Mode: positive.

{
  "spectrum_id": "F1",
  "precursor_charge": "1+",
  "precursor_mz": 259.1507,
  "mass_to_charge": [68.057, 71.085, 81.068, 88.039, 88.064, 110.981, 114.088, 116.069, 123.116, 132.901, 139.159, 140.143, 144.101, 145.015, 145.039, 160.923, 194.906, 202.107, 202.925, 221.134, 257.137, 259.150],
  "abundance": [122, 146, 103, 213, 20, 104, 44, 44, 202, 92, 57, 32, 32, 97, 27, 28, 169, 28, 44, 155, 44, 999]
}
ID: Small ions: 140.143 C9H18N+, 123.116 C9H15+, 71.085 C5H11+. Retention 9.4 min.

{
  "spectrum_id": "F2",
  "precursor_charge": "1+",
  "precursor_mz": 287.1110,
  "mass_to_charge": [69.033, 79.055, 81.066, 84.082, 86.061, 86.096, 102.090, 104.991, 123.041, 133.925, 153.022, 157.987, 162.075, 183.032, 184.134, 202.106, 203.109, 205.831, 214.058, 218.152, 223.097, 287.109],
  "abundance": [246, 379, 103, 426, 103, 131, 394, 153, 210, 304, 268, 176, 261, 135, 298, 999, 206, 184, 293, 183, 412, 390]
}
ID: Small ions: 86.096 C5H12N+, 79.055 C6H7+. Retention 9.4 min.

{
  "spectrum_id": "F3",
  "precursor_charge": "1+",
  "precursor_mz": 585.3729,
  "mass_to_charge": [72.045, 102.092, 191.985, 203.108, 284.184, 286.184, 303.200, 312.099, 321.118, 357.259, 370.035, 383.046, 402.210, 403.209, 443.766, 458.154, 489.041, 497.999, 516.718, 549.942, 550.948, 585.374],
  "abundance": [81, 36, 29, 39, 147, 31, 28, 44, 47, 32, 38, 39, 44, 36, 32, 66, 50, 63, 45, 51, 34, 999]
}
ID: Small ions: 102.092 C5H12NO+, 72.045 C3H6NO+. Retention 9.4 min.

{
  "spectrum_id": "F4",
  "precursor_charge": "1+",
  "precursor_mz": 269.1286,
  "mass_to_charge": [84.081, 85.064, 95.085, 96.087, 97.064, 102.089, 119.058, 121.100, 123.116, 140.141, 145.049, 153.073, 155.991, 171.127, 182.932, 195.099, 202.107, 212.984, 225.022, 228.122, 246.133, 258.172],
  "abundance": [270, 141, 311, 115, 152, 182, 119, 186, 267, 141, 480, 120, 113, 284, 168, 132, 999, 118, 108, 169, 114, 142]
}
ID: Small ions: 123.116 C9H15+, 95.085 C7H11+, 84.081 C5H10N+. Often a marker: 84.081 (lysine or pipecolate immonium); isomers are possible. Retention 9.4 min.

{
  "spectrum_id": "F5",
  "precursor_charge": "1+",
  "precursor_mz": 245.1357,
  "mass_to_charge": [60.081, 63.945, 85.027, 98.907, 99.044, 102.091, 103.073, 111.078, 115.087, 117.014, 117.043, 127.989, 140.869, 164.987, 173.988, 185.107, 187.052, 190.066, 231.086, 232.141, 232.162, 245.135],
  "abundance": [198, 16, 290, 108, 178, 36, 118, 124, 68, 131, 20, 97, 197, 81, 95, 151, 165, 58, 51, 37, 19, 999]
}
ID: Small ions: 115.087 C5H11N2O+, 102.091 C5H12NO+, 85.027 C4H5O2+, 60.081 C3H10N+. Often a marker: 85.027 (the acylcarnitine marker); isomers are possible. Retention 9.5 min.

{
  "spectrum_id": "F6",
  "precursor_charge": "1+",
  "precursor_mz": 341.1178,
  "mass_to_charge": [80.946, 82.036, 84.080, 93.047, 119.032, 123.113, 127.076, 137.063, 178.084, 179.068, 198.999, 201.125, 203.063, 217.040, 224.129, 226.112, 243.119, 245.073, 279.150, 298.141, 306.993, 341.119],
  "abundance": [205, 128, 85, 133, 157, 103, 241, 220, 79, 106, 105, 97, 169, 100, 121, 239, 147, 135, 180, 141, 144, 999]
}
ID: Small ions: 127.076 C7H11O2+, 84.080 C5H10N+. Often a marker: 84.080 (lysine or pipecolate immonium); isomers are possible. Retention 9.5 min.

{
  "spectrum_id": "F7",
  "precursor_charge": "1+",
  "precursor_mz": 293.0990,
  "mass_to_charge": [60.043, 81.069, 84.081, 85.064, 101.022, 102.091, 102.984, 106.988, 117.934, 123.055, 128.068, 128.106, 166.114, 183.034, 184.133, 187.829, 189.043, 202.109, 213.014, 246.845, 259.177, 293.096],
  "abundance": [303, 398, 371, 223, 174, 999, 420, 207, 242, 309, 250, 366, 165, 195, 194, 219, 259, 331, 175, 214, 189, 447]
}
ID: Small ions: 84.081 C5H10N+. Often a marker: 84.081 (lysine or pipecolate immonium); isomers are possible. Retention 9.5 min.

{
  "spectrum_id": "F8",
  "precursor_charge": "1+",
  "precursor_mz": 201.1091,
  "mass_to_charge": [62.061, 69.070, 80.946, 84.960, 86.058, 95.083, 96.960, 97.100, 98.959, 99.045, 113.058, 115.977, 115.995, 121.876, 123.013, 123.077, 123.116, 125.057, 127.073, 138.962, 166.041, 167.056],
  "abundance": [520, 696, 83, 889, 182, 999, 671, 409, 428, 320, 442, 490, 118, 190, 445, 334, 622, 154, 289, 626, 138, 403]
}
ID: Small ions: 62.061 C2H8NO+. Retention 9.5 min.

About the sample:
Organism: Homo sapiens
Mass spectrometer: 6540 Q-TOF LC/MS
This injection: treatment: unstimulated control; time: 16 h; material: MAIT cells (CD161+ TCR Va7.2+), intracellular extract
Data set: Metabolomics Workbench ST001653 - GNPS Mucosal-Associated-Invariant-T (MAIT) cells stimulated with IL-12/IL-12, anti-CD3/CD28 or both for 16 hours
MassIVE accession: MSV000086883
